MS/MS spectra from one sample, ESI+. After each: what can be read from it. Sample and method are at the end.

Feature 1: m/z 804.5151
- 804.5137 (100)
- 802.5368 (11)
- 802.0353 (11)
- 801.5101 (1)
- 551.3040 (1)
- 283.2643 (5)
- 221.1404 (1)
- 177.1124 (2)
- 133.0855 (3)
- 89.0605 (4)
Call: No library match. No confident formula. Small ions: 133.0855 C6H13O3+. Observed at 7.3 min.

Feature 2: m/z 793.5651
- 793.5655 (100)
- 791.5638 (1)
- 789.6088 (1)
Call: Best ion formula, uncertain: C40H82NaO13+. Another ion of the same compound would help confirm this. Observed at 7.6 min.

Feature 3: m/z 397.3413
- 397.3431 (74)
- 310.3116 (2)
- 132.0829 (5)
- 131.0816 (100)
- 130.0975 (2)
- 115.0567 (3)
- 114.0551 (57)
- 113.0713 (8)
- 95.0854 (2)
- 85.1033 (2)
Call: Ion C23H45N2O3+, likely [M+H]+ of C23H44N2O3; structure open. Observed at 7.3 min.
Candidates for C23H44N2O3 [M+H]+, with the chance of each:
0.16 CCCCCCCCCCCCCCCCCC(=O)NCCN1CCOC1=O (in silico)
0.84 not listed

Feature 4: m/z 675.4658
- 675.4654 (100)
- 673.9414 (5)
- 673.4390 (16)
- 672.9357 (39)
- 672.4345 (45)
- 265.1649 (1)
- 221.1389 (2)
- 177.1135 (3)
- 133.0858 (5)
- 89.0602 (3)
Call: Best ion formula, uncertain: C34H68NaO11+. Observed at 7.4 min.

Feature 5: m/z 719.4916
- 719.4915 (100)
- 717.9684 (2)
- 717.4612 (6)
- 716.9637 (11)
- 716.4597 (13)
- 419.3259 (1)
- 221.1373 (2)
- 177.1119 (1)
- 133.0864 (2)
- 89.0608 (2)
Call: Best ion formula, uncertain: C36H72NaO12+. Observed at 7.3 min.

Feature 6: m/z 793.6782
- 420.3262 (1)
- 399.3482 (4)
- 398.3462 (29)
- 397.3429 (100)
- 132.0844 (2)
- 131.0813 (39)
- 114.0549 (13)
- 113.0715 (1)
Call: Best ion formula, uncertain: C46H89N4O6+. Another ion of the same compound would help confirm this. Observed at 7.3 min.

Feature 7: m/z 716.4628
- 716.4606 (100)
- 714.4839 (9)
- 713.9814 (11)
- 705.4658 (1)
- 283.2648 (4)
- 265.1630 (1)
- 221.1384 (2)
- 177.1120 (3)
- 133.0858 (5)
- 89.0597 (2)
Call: Best ion formula, uncertain: C34H70NO12S+. This scan alone may not settle the call. Observed at 7.4 min.

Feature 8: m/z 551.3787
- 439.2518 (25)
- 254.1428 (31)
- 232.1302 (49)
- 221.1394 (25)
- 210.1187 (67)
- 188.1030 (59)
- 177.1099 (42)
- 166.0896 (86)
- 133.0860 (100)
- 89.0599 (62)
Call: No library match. No confident formula. Small ions: 133.0860 C6H13O3+, 89.0599 C4H9O2+. Observed at 7.5 min.

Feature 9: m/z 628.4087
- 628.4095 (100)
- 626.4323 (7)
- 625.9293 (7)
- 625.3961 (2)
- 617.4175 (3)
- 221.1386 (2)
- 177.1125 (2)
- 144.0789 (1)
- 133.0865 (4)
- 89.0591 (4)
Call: Best ion formula, uncertain: C30H62NO10S+. This scan alone may not settle the call. Observed at 7.5 min.

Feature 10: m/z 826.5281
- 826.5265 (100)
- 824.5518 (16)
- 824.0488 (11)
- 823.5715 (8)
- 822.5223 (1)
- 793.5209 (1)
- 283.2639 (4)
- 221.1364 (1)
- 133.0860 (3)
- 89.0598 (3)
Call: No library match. No confident formula. Small ions: 133.0860 C6H13O3+, 89.0598 C4H9O2+. Observed at 7.3 min.

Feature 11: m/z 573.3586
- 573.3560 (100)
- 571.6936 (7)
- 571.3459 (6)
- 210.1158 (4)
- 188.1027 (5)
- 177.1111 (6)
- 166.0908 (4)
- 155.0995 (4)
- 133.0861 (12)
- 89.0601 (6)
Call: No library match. No confident formula. Small ions: 133.0861 C6H13O3+, 89.0601 C4H9O2+. Observed at 7.3 min.

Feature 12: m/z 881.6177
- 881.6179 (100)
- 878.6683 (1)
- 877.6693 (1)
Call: Best ion formula, uncertain: C44H90NaO15+. Another ion of the same compound would help confirm this. Observed at 7.6 min.

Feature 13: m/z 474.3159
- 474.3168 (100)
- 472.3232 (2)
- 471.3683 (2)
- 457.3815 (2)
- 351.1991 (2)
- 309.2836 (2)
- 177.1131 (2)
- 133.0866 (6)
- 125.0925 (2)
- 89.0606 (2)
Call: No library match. No confident formula. Observed at 7.6 min.

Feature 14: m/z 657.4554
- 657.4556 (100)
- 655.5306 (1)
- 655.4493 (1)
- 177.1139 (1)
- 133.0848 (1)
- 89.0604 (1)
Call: The ion is C34H66NaO10+. This scan alone may not settle the call. Observed at 7.5 min.

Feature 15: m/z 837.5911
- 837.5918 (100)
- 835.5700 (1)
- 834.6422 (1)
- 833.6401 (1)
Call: Best ion formula, uncertain: C42H86NaO14+. Another ion of the same compound would help confirm this. Observed at 7.6 min.

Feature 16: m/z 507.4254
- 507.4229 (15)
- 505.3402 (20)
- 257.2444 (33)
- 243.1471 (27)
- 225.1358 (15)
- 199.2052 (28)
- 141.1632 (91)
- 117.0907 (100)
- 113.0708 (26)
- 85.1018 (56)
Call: Ion C28H59O7+, likely [M+H]+ of C28H58O7; structure open. Class: Organooxygen compounds. This scan alone may not settle the call. Observed at 7.6 min.

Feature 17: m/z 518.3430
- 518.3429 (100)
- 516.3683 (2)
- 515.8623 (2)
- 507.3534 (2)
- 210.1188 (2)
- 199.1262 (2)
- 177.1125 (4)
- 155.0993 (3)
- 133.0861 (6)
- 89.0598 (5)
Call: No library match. No confident formula. Small ions: 133.0861 C6H13O3+, 89.0598 C4H9O2+. Observed at 7.5 min.

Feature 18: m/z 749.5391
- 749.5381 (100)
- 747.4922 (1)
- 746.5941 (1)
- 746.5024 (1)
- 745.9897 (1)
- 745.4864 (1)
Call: Best ion formula, uncertain: C38H78NaO12+. Another ion of the same compound would help confirm this. Observed at 7.6 min.

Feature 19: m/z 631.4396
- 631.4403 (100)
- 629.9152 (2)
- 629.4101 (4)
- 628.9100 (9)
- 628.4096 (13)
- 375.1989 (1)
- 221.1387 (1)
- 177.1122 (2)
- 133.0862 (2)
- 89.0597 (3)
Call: Best ion formula, uncertain: C32H64NaO10+. Observed at 7.4 min.

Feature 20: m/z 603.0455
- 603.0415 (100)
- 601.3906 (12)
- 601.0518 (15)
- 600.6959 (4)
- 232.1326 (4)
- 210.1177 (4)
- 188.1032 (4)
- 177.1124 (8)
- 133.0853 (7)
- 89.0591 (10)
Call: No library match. No confident formula. Small ions: 89.0591 C4H9O2+. Observed at 7.2 min.

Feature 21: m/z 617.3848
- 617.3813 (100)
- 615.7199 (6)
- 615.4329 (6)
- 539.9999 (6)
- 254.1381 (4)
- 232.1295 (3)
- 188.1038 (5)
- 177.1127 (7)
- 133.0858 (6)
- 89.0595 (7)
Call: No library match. No confident formula. Small ions: 133.0858 C6H13O3+, 89.0595 C4H9O2+. Observed at 7.2 min.

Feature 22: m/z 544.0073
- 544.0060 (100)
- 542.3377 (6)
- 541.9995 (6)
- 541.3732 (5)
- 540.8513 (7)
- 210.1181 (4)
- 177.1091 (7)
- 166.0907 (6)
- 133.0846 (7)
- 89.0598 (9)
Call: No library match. No confident formula. Small ions: 89.0598 C4H9O2+. Observed at 7.3 min.

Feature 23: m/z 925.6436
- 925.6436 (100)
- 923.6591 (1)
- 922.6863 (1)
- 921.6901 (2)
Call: Best ion formula, uncertain: C46H94NaO16+. Another ion of the same compound would help confirm this. Observed at 7.6 min.

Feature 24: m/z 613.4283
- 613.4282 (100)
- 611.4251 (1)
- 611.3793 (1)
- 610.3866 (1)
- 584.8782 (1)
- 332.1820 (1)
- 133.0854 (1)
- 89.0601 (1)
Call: Ion C32H62NaO9+, likely [M+Na]+ of C32H62O9; structure open. Class: Fatty Acyls. This scan alone may not settle the call. Observed at 7.5 min.
Candidates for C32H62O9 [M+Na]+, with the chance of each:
0.13 CCCCCCCCC=CCCCCCCCC(=O)OCCOCCOCCOCCOCCOCCOCCO (in silico)
0.87 not listed

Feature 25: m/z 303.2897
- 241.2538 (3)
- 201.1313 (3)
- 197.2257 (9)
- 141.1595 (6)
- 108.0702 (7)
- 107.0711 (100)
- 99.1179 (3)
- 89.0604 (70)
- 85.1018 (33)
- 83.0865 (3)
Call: Best ion formula, uncertain: C18H39O3+. This scan alone may not settle the call. Observed at 7.2 min.
Candidates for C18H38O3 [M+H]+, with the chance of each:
0.10 2-(2-tetradecoxyethoxy)ethanol, CCCCCCCCCCCCCCOCCOCCO
0.06 2-methoxy-3-tetradecoxypropan-1-ol, CCCCCCCCCCCCCCOCC(CO)OC
0.05 2-(2-tetradecan-4-yloxyethoxy)ethanol, CCCCCCCCCCC(CCC)OCCOCCO
0.03 2-(2-tetradecan-7-yloxyethoxy)ethanol, CCCCCCCC(CCCCCC)OCCOCCO
0.03 2-[2-(8-ethyldodecan-6-yloxy)ethoxy]ethanol, CCCCCC(CC(CC)CCCC)OCCOCCO
0.73 not listed

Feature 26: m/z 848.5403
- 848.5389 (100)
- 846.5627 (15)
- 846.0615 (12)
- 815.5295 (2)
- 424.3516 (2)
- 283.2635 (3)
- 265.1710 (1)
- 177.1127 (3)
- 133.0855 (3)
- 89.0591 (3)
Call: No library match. No confident formula. Small ions: 133.0855 C6H13O3+, 89.0591 C4H9O2+. Observed at 7.3 min.

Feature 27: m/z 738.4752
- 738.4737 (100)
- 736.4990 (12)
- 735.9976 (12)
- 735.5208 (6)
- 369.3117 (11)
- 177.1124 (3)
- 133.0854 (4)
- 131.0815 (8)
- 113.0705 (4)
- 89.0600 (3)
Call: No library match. No confident formula. Small ions: 131.0815 C5H11N2O2+, 113.0705 C5H9N2O+, 89.0600 C4H9O2+. Observed at 7.4 min.

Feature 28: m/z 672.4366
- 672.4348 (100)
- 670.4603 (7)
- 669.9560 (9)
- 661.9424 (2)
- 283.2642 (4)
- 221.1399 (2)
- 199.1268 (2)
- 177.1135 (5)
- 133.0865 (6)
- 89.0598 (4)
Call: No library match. No confident formula. Small ions: 89.0598 C4H9O2+. Observed at 7.4 min.

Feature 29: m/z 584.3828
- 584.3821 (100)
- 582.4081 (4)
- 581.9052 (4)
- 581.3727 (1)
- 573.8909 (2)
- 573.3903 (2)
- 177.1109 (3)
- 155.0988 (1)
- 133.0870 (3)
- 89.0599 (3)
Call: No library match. No confident formula. Small ions: 89.0599 C4H9O2+. Observed at 7.5 min.

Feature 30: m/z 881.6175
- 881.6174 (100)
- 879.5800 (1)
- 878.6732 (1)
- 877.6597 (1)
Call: Best ion formula, uncertain: C44H90NaO15+. Another ion of the same compound would help confirm this. Observed at 7.6 min.

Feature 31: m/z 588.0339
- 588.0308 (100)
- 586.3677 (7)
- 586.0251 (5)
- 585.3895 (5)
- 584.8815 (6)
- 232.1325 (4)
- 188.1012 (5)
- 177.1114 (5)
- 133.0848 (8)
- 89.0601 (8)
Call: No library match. No confident formula. Small ions: 89.0601 C4H9O2+. Observed at 7.3 min.

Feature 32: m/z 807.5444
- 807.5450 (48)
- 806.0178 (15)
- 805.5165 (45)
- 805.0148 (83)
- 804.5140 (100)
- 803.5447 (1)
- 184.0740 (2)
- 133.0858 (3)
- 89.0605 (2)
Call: Best ion formula, uncertain: C40H80NaO14+. Another ion of the same compound would help confirm this. Observed at 7.3 min.

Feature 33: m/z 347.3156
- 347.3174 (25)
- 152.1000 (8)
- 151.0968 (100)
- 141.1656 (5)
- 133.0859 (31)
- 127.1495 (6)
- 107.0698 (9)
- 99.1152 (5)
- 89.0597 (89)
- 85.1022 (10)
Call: [M+H]+ of C20H42O4; probably 2-[2-(2-tetradecoxyethoxy)ethoxy]ethanol, CCCCCCCCCCCCCCOCCOCCOCCO or a near isomer. Class: Organooxygen compounds. Observed at 7.2 min.
Candidates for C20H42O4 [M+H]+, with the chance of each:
0.73 2-[2-(2-tetradecoxyethoxy)ethoxy]ethanol, CCCCCCCCCCCCCCOCCOCCOCCO
0.27 not listed

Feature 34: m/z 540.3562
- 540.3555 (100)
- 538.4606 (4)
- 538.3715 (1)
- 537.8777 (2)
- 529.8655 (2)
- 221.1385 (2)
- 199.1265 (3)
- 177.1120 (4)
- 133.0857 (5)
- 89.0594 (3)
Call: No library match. No confident formula. Small ions: 133.0857 C6H13O3+, 89.0594 C4H9O2+. Observed at 7.5 min.
